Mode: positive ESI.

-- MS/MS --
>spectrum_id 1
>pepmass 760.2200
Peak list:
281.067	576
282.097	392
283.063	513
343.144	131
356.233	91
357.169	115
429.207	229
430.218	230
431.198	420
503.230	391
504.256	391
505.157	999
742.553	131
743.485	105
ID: Likely siloxane background ion. This scan alone may not settle the call. Observed at 24 s.

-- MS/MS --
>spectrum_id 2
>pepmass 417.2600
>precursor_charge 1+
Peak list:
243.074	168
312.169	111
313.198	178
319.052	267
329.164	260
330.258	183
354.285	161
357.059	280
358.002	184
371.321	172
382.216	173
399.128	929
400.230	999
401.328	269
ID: Ion formula probably C21H33N6O3+. Some main peaks are unassigned, so the spectrum may be mixed. Observed at 49 s.

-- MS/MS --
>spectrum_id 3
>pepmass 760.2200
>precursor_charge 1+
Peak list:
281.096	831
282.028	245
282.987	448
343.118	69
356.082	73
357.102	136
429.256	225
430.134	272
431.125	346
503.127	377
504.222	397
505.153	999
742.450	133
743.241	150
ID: Likely siloxane background ion. This scan alone may not settle the call. Observed at 87 s.

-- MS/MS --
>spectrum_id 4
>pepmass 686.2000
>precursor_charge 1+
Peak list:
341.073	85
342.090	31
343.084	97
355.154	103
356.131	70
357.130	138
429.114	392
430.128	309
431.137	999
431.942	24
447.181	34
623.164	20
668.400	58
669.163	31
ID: Likely siloxane background ion. This scan alone may not settle the call. Observed at 92 s.

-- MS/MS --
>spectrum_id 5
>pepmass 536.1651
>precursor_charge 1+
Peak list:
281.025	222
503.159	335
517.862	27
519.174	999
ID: Likely siloxane background ion. This scan alone may not settle the call. Observed at 137 s.

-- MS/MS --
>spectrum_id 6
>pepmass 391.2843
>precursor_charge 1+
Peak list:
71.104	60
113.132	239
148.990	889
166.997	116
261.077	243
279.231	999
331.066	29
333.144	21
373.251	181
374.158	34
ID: The ion is C24H39O4+. This scan alone may not settle the call. Some main peaks are unassigned, so the spectrum may be mixed. Observed at 140 s.

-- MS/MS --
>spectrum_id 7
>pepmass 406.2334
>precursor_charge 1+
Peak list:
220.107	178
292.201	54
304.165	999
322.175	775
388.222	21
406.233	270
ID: Tentative formulas, best first: C19H37NO6P+ 0.56; C21H32N3O5+ 0.41. Top candidate: [M+H]+ of C19H36NO6P. Assuming C19H37NO6P+: assigned ions: 322.175 C14H29NO5P+, 304.165 C14H27NO4P+, 292.201 C14H31NO3P+. Observed at 168 s.

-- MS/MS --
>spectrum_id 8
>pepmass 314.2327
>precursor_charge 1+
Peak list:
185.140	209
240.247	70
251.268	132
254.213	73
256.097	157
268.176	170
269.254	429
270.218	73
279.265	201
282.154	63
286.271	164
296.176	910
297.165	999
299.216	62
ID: Ion formula probably C17H32NO4+. This scan alone may not settle the call. Some main peaks are unassigned, so the spectrum may be mixed. Observed at 173 s.

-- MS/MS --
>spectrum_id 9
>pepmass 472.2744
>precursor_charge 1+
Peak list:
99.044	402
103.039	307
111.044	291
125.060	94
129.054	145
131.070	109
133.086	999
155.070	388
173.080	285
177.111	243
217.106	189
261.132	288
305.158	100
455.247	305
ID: Likely formula C20H38O11 ([M+NH4]+, ion C20H42NO11+). Observed at 185 s.
Peak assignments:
m/z 99.044 C5H7O2+
m/z 103.039 C4H7O3+
m/z 111.044 C6H7O2+
m/z 125.060 C7H9O2+
m/z 129.054 C6H9O3+
m/z 131.070 C6H11O3+
m/z 133.086 C6H13O3+
m/z 155.070 C8H11O3+
m/z 173.080 C8H13O4+
m/z 177.111 C8H17O4+
m/z 217.106 C10H17O5+
m/z 455.247 C20H39O11+

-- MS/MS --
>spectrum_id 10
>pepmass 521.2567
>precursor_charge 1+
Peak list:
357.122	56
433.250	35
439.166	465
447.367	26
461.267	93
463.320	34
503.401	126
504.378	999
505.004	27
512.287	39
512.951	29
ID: Ion formula probably C22H42NaO12+. Another ion of the same compound would help confirm this. Observed at 190 s.

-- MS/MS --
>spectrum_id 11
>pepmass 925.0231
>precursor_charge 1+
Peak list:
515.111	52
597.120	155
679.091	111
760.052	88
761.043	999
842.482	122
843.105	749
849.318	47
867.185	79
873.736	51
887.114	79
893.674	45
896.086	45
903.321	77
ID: Probably not a sample metabolite as such: salt cluster ion, C22H33O22Na12+. This scan alone may not settle the call. Observed at 194 s.

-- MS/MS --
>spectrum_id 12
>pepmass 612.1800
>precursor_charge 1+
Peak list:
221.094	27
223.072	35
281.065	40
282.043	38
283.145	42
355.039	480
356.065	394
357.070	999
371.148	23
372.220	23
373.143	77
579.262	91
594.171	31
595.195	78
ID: Tentative formulas, best first: C29H30N3O12+ 0.14. Observed at 212 s.

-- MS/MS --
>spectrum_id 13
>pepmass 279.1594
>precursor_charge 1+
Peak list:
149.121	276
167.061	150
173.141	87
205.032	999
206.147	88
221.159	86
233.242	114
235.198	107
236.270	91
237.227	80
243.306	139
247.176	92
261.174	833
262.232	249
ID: Ion formula probably C16H23O4+. This scan alone may not settle the call. Some main peaks are unassigned, so the spectrum may be mixed. Observed at 223 s.

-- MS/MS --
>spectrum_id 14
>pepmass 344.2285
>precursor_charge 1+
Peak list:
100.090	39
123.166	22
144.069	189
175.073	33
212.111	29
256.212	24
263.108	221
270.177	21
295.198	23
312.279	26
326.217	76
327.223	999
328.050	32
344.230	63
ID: Ion formula probably C14H34NO8+. This scan alone may not settle the call. Observed at 234 s.

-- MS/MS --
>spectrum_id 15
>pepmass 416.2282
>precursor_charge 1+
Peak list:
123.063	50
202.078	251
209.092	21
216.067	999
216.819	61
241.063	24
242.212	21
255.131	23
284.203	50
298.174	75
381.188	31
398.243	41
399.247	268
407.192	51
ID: The ion is C20H34NO8+. This scan alone may not settle the call. Observed at 245 s.

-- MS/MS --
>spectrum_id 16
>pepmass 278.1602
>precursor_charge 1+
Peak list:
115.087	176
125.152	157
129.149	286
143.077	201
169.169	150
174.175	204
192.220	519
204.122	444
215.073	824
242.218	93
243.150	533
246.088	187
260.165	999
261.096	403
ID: By mass alone: 169.169 C10H21N2+, 115.087 C5H11N2O+. Observed at 258 s.

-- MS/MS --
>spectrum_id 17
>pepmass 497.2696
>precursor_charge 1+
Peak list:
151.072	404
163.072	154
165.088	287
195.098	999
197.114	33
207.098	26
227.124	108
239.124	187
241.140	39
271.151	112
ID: Tentative formulas, best first: C24H42NaO9+ 0.23. Observed at 261 s.

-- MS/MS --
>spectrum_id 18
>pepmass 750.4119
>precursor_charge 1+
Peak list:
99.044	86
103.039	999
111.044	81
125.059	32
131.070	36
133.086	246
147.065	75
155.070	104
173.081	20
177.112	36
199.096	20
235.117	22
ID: Likely formula C32H60O18 ([M+NH4]+, ion C32H64NO18+). Observed at 265 s.
Peak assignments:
m/z 99.044 C5H7O2+
m/z 103.039 C4H7O3+
m/z 111.044 C6H7O2+
m/z 133.086 C6H13O3+
m/z 147.065 C6H11O4+
m/z 155.070 C8H11O3+

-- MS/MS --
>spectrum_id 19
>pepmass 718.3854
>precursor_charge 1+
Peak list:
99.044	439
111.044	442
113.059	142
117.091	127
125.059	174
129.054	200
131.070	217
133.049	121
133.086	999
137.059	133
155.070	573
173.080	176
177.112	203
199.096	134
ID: Likely formula C31H56O17 ([M+NH4]+, ion C31H60NO17+). Observed at 282 s.
Peak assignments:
m/z 99.044 C5H7O2+
m/z 111.044 C6H7O2+
m/z 113.059 C6H9O2+
m/z 117.091 C6H13O2+
m/z 125.059 C7H9O2+
m/z 129.054 C6H9O3+
m/z 131.070 C6H11O3+
m/z 133.049 C5H9O4+
m/z 133.086 C6H13O3+
m/z 137.059 C8H9O2+
m/z 155.070 C8H11O3+
m/z 173.080 C8H13O4+
m/z 177.112 C8H17O4+
m/z 199.096 C10H15O4+

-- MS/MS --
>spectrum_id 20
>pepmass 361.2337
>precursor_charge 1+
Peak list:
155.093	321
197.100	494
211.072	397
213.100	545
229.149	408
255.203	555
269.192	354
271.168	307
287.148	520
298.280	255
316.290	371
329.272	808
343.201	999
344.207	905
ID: Precursor loses NH3 to 344.207. Observed at 288 s.

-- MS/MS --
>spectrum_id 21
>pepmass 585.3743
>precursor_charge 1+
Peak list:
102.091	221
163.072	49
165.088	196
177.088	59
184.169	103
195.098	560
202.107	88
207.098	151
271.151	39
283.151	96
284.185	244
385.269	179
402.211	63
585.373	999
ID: Ion formula probably C30H53N2O9+. Observed at 307 s.
Peak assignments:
m/z 102.091 C5H12NO+
m/z 163.072 C5H11N2O4+
m/z 165.088 C5H13N2O4+
m/z 177.088 C6H13N2O4+
m/z 184.169 C11H22NO+
m/z 195.098 C6H15N2O5+
m/z 202.107 C9H16NO4+
m/z 207.098 C7H15N2O5+
m/z 271.151 C9H23N2O7+
m/z 283.151 C10H23N2O7+
m/z 284.185 C15H26NO4+
m/z 385.269 C20H37N2O5+
m/z 402.211 C19H32NO8+
m/z 585.373 precursor

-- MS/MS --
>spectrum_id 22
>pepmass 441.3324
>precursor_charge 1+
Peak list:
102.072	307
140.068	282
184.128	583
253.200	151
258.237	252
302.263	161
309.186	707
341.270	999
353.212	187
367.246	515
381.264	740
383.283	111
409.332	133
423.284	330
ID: Ion formula probably C24H45N2O5+. This scan alone may not settle the call. Observed at 317 s.

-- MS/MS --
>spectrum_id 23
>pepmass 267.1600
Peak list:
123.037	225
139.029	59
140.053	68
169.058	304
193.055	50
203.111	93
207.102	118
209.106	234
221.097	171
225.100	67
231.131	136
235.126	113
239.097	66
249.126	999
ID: The ion is C15H23O4+. This scan alone may not settle the call. Some main peaks are unassigned, so the spectrum may be mixed. Observed at 330 s.

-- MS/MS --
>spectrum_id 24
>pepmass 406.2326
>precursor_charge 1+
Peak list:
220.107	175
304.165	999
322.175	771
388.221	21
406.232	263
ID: Tentative formulas, best first: C21H32N3O5+ 0.57. Top candidate: [M+H]+ of C21H31N3O5. Assuming C21H32N3O5+: fragments: 322.175 C16H24N3O4+, 304.165 C16H22N3O3+, 220.107 C11H14N3O2+. Observed at 335 s.

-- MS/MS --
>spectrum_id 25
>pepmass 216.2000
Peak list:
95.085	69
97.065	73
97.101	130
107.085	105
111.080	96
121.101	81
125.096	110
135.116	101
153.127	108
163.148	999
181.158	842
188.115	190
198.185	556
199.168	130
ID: Unknown. Observed at 363 s.

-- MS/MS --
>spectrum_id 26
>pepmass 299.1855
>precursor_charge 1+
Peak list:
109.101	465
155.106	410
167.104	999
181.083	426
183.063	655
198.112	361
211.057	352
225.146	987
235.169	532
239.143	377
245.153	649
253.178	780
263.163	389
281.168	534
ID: Precursor loses 2 H2O to 263.163, CH2O2 to 253.178, 3 H2O to 245.153, CH2O2 + H2O to 235.169. By mass alone: 109.101 C8H13+. Observed at 366 s.

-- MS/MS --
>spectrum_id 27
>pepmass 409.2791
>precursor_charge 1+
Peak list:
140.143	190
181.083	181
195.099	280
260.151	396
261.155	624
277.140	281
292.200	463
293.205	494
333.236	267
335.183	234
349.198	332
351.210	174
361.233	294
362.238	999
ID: By mass alone: 140.143 C9H18N+. Observed at 381 s.

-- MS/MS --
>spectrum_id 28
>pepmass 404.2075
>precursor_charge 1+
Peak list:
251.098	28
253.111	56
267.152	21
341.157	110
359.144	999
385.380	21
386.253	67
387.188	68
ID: The ion is C22H30NO6+. This scan alone may not settle the call. Some main peaks are unassigned, so the spectrum may be mixed. Observed at 386 s.

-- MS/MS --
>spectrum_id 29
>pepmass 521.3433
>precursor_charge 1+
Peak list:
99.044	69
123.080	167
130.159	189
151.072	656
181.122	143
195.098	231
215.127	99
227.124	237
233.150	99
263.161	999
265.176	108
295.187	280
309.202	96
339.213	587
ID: By mass alone: 130.159 C8H20N+. Tentative formulas, best first: C25H49N2O9+ 0.10. Observed at 400 s.

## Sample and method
Source: Homo sapiens
Acquired on: LTQ Orbitrap Velos
Study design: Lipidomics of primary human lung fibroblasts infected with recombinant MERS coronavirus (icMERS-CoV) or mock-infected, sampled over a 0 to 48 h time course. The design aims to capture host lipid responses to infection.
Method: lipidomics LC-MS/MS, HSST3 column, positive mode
Time: 24 h
Treatment: icMERS-CoV infection
Material: primary lung fibroblasts
Dataset: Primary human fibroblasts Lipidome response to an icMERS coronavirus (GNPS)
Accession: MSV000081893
